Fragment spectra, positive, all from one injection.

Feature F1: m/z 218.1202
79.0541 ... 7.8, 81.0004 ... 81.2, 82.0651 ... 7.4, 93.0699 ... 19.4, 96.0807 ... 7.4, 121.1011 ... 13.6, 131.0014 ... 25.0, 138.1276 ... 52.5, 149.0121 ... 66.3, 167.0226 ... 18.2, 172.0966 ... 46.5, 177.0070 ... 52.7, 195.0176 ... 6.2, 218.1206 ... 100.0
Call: Tentative composition C10H20NO2S+. Retention 1.1 min.

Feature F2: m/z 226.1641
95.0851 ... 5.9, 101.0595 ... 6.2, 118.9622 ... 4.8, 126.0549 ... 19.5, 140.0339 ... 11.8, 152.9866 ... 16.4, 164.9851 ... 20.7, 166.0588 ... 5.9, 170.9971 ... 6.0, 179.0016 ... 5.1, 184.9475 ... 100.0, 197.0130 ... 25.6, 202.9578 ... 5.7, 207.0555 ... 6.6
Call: No formula scored well. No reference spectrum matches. Retention 1.1 min.

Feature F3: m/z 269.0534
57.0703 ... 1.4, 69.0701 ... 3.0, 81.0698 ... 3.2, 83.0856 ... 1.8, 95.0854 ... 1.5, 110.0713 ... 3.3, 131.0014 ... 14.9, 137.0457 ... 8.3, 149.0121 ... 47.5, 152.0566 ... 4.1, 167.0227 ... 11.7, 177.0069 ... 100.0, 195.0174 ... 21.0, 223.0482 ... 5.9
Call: Reads as metal adduct ion. Estimated probability 0.77. Retention 1.1 min.

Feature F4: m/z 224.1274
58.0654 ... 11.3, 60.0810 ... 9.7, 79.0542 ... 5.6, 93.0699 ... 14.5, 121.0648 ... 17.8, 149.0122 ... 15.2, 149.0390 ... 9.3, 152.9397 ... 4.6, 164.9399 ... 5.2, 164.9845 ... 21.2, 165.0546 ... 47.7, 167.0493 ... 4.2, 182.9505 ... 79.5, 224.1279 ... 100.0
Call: The ion is C12H18NO3+. This scan alone may not settle the call. Retention 1.1 min.

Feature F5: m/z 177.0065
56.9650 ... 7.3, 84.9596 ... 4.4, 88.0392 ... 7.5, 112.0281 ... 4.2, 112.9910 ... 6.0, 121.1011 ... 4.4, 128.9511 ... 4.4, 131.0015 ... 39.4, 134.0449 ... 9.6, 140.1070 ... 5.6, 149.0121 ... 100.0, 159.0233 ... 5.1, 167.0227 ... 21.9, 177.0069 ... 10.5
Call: Reads as metal adduct ion. Estimated probability 0.84. Retention 1.1 min.

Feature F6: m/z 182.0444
57.0338 ... 1.7, 89.0596 ... 1.8, 119.0491 ... 2.3, 123.0440 ... 5.8 [C7H7O2+ loss of CHNO2], 136.0394 ... 1.9, 136.0756 ... 21.2, 140.0412 ... 3.9, 147.0439 ... 4.4, 149.0462 ... 2.0, 154.0497 ... 76.1 [C7H8NO3+ loss of CO], 163.0175 ... 2.4, 164.9844 ... 2.3, 165.0545 ... 12.1, 182.0447 ... 100.0 [C8H8NO4+ (precursor)]
Call: Likely formula C8H7NO4 ([M+H]+, ion C8H8NO4+). Class: Pyridines and derivatives. Estimated probability 0.77. Retention 1.1 min.
Structure candidates for C8H7NO4 [M+H]+, most likely first: 5-(carboxymethyl)pyridine-2-carboxylic acid, O=C(O)Cc1ccc(C(=O)O)nc1 (0.07) | 5-methoxycarbonylpyridine-2-carboxylic acid, COC(=O)c1ccc(C(=O)O)nc1 (0.03) | something else (0.90)

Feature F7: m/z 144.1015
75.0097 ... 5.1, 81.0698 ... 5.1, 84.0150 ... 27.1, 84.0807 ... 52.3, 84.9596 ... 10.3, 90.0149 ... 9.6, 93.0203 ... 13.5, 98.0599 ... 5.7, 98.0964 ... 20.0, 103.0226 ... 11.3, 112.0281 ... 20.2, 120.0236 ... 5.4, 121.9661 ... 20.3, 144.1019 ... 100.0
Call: The ion is C7H14NO2+. Retention 1.1 min.

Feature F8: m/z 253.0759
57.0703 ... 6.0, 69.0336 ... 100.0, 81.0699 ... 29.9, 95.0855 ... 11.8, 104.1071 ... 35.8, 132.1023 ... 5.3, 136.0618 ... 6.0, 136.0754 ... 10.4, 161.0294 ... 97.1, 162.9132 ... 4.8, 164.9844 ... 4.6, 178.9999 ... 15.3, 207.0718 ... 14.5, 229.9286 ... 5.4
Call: Mass differences fit CH2O2 to 207.0718. Low-mass fragments fit 136.0754 C8H10NO+, 95.0855 C7H11+, 81.0699 C6H9+, 69.0336 C4H5O+, 57.0703 C4H9+. No formula scored well. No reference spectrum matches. Retention 1.1 min.

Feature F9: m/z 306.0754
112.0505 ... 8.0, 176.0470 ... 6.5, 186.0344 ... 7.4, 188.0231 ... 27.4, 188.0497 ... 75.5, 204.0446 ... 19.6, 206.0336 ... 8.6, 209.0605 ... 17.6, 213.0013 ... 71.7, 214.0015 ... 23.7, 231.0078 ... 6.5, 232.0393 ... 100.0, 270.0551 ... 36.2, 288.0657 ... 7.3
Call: Mass differences fit 2 H2O to 270.0551. Low-mass fragments fit 112.0505 C4H6N3O+. No formula scored well. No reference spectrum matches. Retention 1.1 min.

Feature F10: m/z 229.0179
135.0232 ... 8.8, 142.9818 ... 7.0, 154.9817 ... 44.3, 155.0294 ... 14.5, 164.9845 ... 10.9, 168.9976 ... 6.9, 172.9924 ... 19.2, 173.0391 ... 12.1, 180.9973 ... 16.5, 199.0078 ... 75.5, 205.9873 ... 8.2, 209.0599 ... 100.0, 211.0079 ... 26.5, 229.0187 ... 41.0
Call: Mass differences fit H2O to 211.0079, CH2O to 199.0078. No formula scored well. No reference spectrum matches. Retention 1.2 min.

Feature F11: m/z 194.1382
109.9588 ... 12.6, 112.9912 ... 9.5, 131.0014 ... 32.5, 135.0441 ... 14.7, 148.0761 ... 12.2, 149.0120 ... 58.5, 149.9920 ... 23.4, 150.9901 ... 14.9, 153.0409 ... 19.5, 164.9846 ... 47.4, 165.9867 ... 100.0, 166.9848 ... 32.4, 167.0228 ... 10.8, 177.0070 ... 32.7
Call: Tentative composition C8H20NO4+. This ion alone may not settle the call. Some main peaks are unassigned, so the spectrum may be mixed. Retention 1.2 min.

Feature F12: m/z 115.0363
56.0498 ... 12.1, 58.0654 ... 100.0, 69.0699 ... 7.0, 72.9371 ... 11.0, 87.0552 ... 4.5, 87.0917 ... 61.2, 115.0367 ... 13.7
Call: No formula scored well. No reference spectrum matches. Retention 1.2 min.

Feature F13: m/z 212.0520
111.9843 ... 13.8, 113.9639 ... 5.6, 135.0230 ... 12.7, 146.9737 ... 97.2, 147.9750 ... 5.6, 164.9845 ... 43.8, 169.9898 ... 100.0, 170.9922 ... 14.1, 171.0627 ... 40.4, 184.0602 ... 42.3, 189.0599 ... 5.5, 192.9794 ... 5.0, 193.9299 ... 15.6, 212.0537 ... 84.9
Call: The ion is C7H11NNaO5+. This ion alone may not settle the call. Some main peaks are unassigned, so the spectrum may be mixed. Retention 1.2 min.

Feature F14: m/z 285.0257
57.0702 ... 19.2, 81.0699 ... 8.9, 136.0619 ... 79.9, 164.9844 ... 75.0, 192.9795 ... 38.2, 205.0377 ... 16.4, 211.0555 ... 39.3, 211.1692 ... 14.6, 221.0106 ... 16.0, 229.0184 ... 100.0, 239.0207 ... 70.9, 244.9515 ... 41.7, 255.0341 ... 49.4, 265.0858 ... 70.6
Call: Mass differences fit CH2O2 to 239.0207, CH2O2 + H2O to 221.0106. Low-mass fragments fit 136.0619 C5H6N5+, 81.0699 C6H9+, 57.0702 C4H9+. No formula scored well. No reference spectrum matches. Retention 1.2 min.

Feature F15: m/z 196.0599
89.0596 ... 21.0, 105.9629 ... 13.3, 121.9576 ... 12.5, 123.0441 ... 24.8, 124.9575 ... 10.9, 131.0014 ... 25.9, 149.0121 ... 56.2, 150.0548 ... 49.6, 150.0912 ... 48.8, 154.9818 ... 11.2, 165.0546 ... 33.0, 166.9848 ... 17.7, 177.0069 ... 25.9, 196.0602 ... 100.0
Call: Tentative composition C9H10NO4+. This scan alone may not settle the call. Retention 1.2 min.

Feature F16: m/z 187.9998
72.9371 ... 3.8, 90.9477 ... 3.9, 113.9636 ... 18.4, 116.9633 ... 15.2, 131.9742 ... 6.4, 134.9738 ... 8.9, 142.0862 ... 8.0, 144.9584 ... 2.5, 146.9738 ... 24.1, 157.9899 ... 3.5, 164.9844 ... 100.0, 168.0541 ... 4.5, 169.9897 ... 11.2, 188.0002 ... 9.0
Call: Reads as inorganic or metal-containing ion. Estimated probability 0.80. Retention 1.2 min.

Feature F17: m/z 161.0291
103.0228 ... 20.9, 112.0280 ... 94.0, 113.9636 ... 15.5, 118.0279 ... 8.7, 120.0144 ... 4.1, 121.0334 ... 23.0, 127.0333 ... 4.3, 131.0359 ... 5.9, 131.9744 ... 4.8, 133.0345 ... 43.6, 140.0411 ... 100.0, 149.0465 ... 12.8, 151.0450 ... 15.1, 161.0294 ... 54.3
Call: Likely magnesium adduct ion: MgC5H8NO2Na+. Estimated probability 0.67. Retention 1.2 min.

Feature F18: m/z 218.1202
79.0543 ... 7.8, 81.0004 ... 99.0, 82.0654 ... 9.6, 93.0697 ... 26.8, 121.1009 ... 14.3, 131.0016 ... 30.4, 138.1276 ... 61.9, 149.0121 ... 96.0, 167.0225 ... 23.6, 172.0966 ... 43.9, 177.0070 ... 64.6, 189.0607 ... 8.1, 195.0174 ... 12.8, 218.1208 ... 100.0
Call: Tentative composition C10H20NO2S+. Retention 1.2 min.

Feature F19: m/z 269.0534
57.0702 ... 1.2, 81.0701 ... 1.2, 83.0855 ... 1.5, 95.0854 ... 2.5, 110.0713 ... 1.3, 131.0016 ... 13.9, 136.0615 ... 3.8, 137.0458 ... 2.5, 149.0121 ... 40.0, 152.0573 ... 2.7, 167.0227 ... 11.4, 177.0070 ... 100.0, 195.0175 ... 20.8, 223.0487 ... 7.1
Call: Reads as metal adduct ion. Estimated probability 0.77. Retention 1.2 min.

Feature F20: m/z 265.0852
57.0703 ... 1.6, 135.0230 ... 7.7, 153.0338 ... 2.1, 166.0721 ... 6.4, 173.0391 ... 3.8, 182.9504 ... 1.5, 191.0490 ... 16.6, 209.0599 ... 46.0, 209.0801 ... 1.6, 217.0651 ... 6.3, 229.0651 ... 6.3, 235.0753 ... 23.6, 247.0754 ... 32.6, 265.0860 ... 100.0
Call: Likely calcium adduct ion: CaC12H16N3Na+. This scan alone may not settle the call. Estimated probability 0.73. Retention 1.2 min.

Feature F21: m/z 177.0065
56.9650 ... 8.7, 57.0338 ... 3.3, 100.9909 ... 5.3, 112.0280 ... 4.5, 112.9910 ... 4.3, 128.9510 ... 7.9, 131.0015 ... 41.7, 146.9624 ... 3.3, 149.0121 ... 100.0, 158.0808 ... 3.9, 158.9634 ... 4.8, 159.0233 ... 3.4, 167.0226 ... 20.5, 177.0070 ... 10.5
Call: Likely calcium adduct ion: CaC4H9O5+. Estimated probability 0.97. Retention 1.2 min.

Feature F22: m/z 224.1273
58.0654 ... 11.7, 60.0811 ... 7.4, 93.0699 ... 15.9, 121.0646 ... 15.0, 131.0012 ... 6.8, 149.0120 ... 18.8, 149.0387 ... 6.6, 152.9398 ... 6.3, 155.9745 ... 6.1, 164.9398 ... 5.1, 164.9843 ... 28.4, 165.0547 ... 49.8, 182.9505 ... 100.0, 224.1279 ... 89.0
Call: The ion is C12H18NO3+. This scan alone may not settle the call. Retention 1.2 min.

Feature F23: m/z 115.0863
56.0498 ... 3.2 [C3H6N+ loss of C2H5NO], 56.9652 ... 0.9, 57.0338 ... 1.2 [C3H5O+ loss of C2H6N2], 58.0654 ... 20.8 [C3H8N+ loss of C2H3NO], 60.0447 ... 2.0 [C2H6NO+ loss of C3H5N], 69.0701 ... 1.5, 70.0651 ... 1.4 [C4H8N+ loss of CH3NO], 72.9372 ... 1.3, 74.0601 ... 1.9 [C3H8NO+ loss of C2H3N], 87.0551 ... 1.7 [C3H7N2O+ loss of C2H4], 87.0917 ... 14.6 [C4H11N2+ loss of CO], 98.0601 ... 1.8 [C5H8NO+ loss of NH3], 115.0866 ... 100.0 [C5H11N2O+ (precursor)]
Call: [M+H]+ of C5H10N2O; best candidate, uncertain: 1,3-Dimethyl-2-imidazolidinone, CN1CCN(C)C1=O. Estimated probability 0.66. Retention 1.2 min.
Structure candidates for C5H10N2O [M+H]+, most likely first: 1,3-Dimethyl-2-imidazolidinone, CN1CCN(C)C1=O (0.66) | 1-methylpiperazin-2-one, CN1CCNCC1=O (0.07) | something else (0.27)

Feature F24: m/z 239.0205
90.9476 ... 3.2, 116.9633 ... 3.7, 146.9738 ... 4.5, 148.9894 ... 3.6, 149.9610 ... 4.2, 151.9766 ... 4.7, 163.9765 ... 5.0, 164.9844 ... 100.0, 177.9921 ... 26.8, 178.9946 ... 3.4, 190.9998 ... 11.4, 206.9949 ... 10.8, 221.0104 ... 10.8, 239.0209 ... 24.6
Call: Likely iron adduct ion: FeC6H15O6+. Estimated probability 0.93. Retention 1.2 min.

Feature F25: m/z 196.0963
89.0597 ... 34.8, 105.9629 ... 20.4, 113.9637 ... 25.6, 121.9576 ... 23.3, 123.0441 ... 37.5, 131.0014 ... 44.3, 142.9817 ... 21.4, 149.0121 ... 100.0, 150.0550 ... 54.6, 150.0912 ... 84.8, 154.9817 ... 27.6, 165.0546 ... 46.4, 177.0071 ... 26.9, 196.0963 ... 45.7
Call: The ion is C10H14NO3+. Retention 1.2 min.

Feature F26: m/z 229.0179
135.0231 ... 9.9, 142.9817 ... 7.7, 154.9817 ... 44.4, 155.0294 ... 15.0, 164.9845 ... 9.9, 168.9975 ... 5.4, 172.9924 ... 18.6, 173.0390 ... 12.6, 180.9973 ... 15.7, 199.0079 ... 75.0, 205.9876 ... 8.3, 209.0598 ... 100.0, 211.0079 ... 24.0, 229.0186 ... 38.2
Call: Mass differences fit H2O to 211.0079, CH2O to 199.0079. No formula scored well. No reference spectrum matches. Retention 1.3 min.

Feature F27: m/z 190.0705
84.0443 ... 17.0 [C4H6NO+ loss of C3H6O4], 101.0597 ... 5.7 [C5H9O2+ loss of C2H3NO3], 102.0549 ... 15.6 [C4H8NO2+ loss of C3H4O3], 105.9629 ... 6.1, 118.0859 ... 5.5 [C5H12NO2+ loss of C2O3], 130.0499 ... 100.0 [C5H8NO3+ loss of C2H4O2], 131.0017 ... 11.1, 148.0603 ... 20.3 [C5H10NO4+ loss of C2H2O], 149.0121 ... 23.3, 162.9890 ... 16.3, 164.9839 ... 5.6, 165.9864 ... 4.7, 166.9861 ... 5.0, 167.0231 ... 5.7
Call: Likely N-acetyl-dl-glutamic acid, CC(=O)NC(CCC(=O)O)C(=O)O (C7H11NO5, [M+H]+). Class: Carboxylic acids and derivatives. Estimated probability 0.87. Retention 1.3 min.
Structure candidates for C7H11NO5 [M+H]+, most likely first: N-acetyl-dl-glutamic acid, CC(=O)NC(CCC(=O)O)C(=O)O (0.87) | something else (0.13)

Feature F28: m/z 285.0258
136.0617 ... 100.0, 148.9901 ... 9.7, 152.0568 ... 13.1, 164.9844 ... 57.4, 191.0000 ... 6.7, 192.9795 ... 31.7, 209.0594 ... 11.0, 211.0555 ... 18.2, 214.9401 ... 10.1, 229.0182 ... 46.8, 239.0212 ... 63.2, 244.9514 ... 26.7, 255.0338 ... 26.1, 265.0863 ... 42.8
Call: Mass differences fit CH2O2 to 239.0212. Low-mass fragments fit 136.0617 C5H6N5+. No formula scored well. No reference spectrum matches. Retention 1.3 min.

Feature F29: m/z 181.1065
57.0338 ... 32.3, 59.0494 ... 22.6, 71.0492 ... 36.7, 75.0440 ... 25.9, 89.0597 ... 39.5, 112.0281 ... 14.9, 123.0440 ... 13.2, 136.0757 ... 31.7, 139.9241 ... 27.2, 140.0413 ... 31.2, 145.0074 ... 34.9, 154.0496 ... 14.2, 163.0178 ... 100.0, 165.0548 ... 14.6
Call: Likely formula C7H16O5 ([M+H]+, ion C7H17O5+). Some main peaks are unassigned, so the spectrum may be mixed. Retention 1.3 min.

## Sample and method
Source: Pan troglodytes
Instrument: Q Exactive
Sample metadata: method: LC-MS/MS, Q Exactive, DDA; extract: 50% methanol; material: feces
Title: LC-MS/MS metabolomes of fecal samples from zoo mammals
